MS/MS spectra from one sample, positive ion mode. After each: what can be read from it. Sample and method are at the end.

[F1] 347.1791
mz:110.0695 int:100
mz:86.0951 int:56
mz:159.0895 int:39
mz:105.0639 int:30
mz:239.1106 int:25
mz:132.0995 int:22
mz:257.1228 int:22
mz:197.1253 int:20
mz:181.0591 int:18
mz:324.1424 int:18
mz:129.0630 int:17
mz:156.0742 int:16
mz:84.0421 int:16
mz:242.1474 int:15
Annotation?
By mass alone: 105.0639 C3H9N2O2+, 86.0951 C5H12N+. No formula scored well. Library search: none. Retention 0.7 min.

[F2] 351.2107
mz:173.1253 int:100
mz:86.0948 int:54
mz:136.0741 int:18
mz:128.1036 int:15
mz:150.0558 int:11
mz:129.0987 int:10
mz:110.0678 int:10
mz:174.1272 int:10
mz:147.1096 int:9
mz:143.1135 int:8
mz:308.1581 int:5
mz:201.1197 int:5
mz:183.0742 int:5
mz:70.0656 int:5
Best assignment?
By mass alone: 86.0948 C5H12N+, 70.0656 C4H8N+. No formula scored well. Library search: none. Retention 2.3 min.

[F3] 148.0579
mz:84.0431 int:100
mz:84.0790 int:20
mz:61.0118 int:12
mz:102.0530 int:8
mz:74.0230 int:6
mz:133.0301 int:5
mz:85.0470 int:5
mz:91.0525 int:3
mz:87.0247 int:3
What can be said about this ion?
By mass alone: 102.0530 C4H8NO2+, 74.0230 C2H4NO2+. No formula scored well. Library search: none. Retention 0.3 min.

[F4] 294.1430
mz:120.0781 int:100
mz:130.0470 int:49
mz:136.0730 int:17
mz:147.0733 int:15
mz:121.0814 int:10
mz:103.0519 int:8 C8H7+
mz:84.0428 int:7 C4H6NO+
mz:129.0988 int:7
mz:110.0686 int:7
mz:131.0484 int:7
mz:165.0510 int:7
mz:119.0468 int:5
mz:86.0944 int:5 C5H12N+
mz:123.0412 int:4
Best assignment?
Likely Phe-Gln, NC(=O)CCC(NC(=O)C(N)Cc1ccccc1)C(=O)O or a close isomer (C14H19N3O4, [M+H]+). Estimated probability 0.83. Retention 0.5 min.
Candidates for C14H19N3O4 [M+H]+, with the chance of each: 0.83 Phe-Gln, NC(=O)CCC(NC(=O)C(N)Cc1ccccc1)C(=O)O; 0.17 none of these

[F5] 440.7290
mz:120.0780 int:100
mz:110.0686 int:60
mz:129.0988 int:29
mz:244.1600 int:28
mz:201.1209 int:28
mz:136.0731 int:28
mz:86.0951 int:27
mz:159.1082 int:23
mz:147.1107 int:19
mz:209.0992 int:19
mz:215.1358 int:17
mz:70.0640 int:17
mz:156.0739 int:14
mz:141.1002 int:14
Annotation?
By mass alone: 86.0951 C5H12N+, 70.0640 C4H8N+. No formula scored well. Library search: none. Retention 2.8 min.

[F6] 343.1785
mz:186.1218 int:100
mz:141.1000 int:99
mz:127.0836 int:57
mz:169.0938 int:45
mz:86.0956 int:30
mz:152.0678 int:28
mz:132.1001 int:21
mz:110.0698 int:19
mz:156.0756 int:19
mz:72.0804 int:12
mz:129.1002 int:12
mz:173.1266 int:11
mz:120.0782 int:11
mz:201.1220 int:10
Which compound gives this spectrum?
By mass alone: 86.0956 C5H12N+, 72.0804 C4H10N+. No formula scored well. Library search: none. Retention 2.4 min.

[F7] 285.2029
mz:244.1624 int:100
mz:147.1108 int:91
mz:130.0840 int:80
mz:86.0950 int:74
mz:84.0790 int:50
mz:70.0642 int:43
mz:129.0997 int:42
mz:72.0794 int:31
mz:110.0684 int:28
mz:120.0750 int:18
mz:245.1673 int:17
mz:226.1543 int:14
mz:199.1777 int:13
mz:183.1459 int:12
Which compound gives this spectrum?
By mass alone: 86.0950 C5H12N+, 84.0790 C5H10N+, 72.0794 C4H10N+, 70.0642 C4H8N+. No formula scored well. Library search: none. Retention 2.8 min.

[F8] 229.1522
mz:70.0646 int:100 C4H8N+
mz:110.0699 int:38
mz:132.0778 int:22
mz:170.0585 int:21
mz:159.0896 int:17 C10H11N2+ (CH10O3 lost)
mz:120.0789 int:15
mz:130.0618 int:15
mz:142.0623 int:14
mz:115.0511 int:13
mz:117.0551 int:12 C5H9O3+
mz:136.0727 int:12
mz:229.1520 int:11 precursor
mz:86.0968 int:10 C5H12N+
mz:71.0674 int:9
Which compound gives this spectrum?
Ion C11H21N2O3+, likely [M+H]+ of C11H20N2O3; structure open. Estimated probability 0.83. Retention 0.7 min.

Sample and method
Sample origin: Mus musculus
MS platform: impact
Preparation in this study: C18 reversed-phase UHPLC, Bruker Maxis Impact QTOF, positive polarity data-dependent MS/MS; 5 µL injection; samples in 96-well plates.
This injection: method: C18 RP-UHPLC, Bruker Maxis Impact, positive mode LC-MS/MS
